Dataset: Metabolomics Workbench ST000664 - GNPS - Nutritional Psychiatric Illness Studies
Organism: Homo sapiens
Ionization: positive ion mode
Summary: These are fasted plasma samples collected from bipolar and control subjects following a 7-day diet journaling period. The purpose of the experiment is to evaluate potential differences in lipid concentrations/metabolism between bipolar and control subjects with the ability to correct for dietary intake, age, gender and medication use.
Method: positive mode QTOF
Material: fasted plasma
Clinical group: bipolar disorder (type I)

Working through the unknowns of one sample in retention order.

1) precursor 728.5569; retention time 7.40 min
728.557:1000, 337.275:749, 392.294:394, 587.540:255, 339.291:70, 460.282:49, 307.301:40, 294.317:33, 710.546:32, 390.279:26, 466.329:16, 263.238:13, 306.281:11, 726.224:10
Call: A weak lead: PE O-36:3, C41H78NO7P, [M+H]+. (p = 0.52).
Peak assignments: m/z 294.317 C20H40N+; m/z 307.301 C21H39O+; m/z 337.275 C21H37O3+; m/z 339.291 C21H39O3+; m/z 460.282 C23H43NO6P+; m/z 587.540 C39H71O3+; m/z 710.546 C41H77NO6P+ loss of H2O; m/z 728.557 C41H79NO7P+ precursor

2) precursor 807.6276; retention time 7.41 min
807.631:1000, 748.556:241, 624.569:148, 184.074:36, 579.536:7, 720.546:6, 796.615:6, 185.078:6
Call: Composition C45H89N2NaO6P+; not identified further.

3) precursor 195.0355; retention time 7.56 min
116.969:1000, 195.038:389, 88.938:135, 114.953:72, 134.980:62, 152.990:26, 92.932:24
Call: Reads as inorganic or metal-containing ion. (p = 0.80)

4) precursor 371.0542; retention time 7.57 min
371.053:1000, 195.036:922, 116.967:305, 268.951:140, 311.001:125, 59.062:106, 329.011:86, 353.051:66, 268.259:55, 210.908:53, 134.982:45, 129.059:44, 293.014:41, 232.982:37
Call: Reads as metal adduct ion. (p = 0.78)

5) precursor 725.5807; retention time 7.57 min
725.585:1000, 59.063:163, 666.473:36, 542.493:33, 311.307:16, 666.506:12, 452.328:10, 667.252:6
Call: Tentative composition C45H77N2O5+. Another ion of the same compound would help confirm this.

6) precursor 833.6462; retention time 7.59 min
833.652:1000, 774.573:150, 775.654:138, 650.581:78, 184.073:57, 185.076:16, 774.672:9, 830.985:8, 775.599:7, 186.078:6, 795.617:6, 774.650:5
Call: Composition C47H91N2NaO6P+; not identified further.

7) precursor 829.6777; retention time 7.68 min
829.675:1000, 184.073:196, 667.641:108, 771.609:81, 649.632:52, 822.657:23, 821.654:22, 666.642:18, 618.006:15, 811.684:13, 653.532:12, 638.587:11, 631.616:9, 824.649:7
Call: A weak lead: SM 42:2;O3, C47H93N2O7P, [M+H]+. (p = 0.61).
Peak assignments: m/z 184.073 C5H15NO4P+; m/z 649.632 C46H81O+; m/z 666.642 C42H84NO4+; m/z 667.641 C46H83O2+; m/z 829.675 C47H94N2O7P+ precursor

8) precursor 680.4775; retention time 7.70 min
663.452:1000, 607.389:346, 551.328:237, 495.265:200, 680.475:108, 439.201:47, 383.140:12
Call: Likely Tris(2,4-di-tert-butylphenyl)phosphate, CC(C)(C)c1ccc(OP(=O)(Oc2ccc(C(C)(C)C)cc2C(C)(C)C)Oc2ccc(C(C)(C)C)cc2C(C)(C)C)c(C(C)(C)C)c1 (C42H63O4P, [M+NH4]+). Class: Organic phosphoric acids and derivatives. (p = 0.73).
Peak assignments: m/z 495.265 C30H40O4P+; m/z 551.328 C34H48O4P+; m/z 607.389 C38H56O4P+ loss of C4H11N; m/z 663.452 C42H64O4P+ loss of NH3; m/z 680.475 C42H67NO4P+ precursor
Chance of each structure for C42H63O4P [M+NH4]+: Tris(2,4-di-tert-butylphenyl)phosphate, CC(C)(C)c1ccc(OP(=O)(Oc2ccc(C(C)(C)C)cc2C(C)(C)C)Oc2ccc(C(C)(C)C)cc2C(C)(C)C)c(C(C)(C)C)c1: 0.73; tris(3,5-ditert-butylphenyl) phosphate, CC(C)(C)c1cc(OP(=O)(Oc2cc(C(C)(C)C)cc(C(C)(C)C)c2)Oc2cc(C(C)(C)C)cc(C(C)(C)C)c2)cc(C(C)(C)C)c1: 0.04; something else: 0.23

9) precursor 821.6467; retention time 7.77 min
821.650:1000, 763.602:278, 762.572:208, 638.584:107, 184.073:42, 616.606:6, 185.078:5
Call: Probably SM 41:2;O2, C46H91N2O6P, as [M+Na]+. (p = 0.90).
Peak assignments: m/z 763.602 C44H85NaO6P+ loss of C2H6N2; m/z 821.650 C46H91N2NaO6P+ precursor

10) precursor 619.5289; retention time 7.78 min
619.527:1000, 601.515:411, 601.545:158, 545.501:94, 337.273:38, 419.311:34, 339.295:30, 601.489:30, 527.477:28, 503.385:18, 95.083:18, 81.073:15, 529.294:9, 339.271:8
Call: Tentative composition C39H71O5+.

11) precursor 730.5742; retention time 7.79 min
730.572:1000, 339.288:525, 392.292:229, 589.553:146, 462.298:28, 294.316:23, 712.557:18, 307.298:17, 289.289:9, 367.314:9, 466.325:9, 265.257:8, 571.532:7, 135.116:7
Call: A weak lead: PE O-36:2, C41H80NO7P, [M+H]+. (p = 0.55).
Peak assignments: m/z 294.316 C20H40N+; m/z 339.288 C21H39O3+; m/z 392.292 C20H43NO4P+; m/z 462.298 C23H45NO6P+; m/z 589.553 C39H73O3+; m/z 730.572 C41H81NO7P+ precursor

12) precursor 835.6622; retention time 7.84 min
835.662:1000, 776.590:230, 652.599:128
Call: [M+Na]+ of SM 42:2;O2, C47H93N2O6P. (p = 0.95).
Peak assignments: m/z 776.590 C44H84NNaO6P+ loss of C3H9N; m/z 835.662 C47H93N2NaO6P+ precursor

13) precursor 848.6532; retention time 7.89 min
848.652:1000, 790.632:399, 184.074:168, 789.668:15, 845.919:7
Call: Tentative composition C50H91NO7P+. A better scan would help confirm this.

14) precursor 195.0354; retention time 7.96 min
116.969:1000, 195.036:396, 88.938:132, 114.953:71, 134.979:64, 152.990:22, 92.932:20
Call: Reads as inorganic or metal-containing ion. (p = 0.80)

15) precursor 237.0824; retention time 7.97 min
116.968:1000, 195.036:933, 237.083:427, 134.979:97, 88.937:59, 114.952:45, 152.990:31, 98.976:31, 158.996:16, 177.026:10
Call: Reads as calcium adduct ion (CaC8H21O3S+). (p = 0.93)

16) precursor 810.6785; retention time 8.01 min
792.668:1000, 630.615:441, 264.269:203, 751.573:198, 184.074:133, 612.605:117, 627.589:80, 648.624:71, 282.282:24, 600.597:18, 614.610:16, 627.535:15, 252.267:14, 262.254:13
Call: A weak lead: HexCer 42:2;O2, C48H91NO8, [M+H]+. (p = 0.55).
Peak assignments: m/z 184.074 C9H12O4+•; m/z 264.269 C18H34N+; m/z 630.615 C46H78+•; m/z 792.668 C48H90NO7+ loss of H2O

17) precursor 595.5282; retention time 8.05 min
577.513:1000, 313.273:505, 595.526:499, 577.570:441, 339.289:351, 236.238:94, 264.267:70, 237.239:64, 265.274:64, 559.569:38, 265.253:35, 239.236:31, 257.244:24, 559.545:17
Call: Composition C37H71O5+; not identified further.

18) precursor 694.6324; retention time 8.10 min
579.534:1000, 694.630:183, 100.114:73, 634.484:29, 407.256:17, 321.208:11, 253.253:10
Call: Tentative composition C43H84NO5+. (p = 0.70).
Peak assignments: m/z 579.534 C37H71O4+; m/z 694.630 C43H84NO5+ precursor

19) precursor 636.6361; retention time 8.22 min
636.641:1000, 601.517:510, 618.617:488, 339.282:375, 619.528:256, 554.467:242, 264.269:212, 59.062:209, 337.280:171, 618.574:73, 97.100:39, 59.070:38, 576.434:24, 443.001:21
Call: Fragments with one fitting formula: 97.100 C7H13+, 59.062 C2H7N2+.

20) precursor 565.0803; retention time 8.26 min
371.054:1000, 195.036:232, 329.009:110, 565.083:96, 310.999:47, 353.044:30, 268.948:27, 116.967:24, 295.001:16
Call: Tentative formulas, best first: C27H22N2O8PS+ (score 0.10, explains 100%).

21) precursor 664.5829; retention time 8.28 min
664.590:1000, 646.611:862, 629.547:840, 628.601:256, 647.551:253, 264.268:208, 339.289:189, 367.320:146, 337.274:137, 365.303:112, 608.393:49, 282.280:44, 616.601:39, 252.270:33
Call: Composition C41H78NO5+; not identified further. Class: Glycerolipids. (p = 1.00).
Peak assignments: m/z 264.268 C18H34N+; m/z 282.280 C18H36NO+; m/z 337.274 C21H37O3+; m/z 339.289 C21H39O3+; m/z 367.320 C23H43O3+; m/z 629.547 C41H73O4+ loss of H2O + NH3; m/z 664.590 C41H78NO5+ precursor

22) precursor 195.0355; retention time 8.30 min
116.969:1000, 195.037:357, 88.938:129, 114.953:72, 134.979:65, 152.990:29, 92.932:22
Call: Reads as inorganic or metal-containing ion. (p = 0.80)

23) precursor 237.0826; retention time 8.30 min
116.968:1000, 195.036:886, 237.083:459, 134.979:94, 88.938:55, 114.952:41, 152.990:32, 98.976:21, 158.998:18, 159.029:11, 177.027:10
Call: Reads as calcium adduct ion (CaC8H21O3S+). (p = 0.93)

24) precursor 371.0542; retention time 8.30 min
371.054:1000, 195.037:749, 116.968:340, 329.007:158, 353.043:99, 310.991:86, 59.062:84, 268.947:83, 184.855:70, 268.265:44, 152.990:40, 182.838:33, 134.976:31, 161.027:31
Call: Reads as metal adduct ion. (p = 0.78)

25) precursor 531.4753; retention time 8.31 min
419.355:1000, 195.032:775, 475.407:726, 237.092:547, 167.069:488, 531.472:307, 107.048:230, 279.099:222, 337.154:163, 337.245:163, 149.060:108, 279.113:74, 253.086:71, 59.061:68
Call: Tentative composition C35H63O3+. A better scan would help confirm this.

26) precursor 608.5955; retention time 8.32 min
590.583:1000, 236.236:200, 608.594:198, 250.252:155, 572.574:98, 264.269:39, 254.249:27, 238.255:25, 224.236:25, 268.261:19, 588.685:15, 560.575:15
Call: Composition C39H78NO3+; not identified further.

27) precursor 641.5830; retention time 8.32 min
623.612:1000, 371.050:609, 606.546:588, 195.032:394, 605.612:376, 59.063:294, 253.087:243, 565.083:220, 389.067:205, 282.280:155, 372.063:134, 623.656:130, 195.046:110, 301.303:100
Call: Tentative composition C38H77N2O5+.

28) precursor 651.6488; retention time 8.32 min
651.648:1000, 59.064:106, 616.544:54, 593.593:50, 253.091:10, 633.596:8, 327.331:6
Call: Reads as inorganic or metal-containing ion. A better scan would help confirm this. (p = 0.78)

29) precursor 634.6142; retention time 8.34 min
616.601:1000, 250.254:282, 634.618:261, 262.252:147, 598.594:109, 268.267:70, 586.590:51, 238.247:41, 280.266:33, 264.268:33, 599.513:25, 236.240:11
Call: C41H80NO3+; most likely C41H79NO3 as [M+H]+. No structure assigned. Class: Sphingolipids. (p = 0.99).
Peak assignments: m/z 250.254 C17H32N+; m/z 262.252 C18H32N+; m/z 586.590 C40H76NO+ loss of CH4O2; m/z 598.594 C41H76NO+ loss of 2 H2O; m/z 616.601 C41H78NO2+ loss of H2O; m/z 634.618 C41H80NO3+ precursor
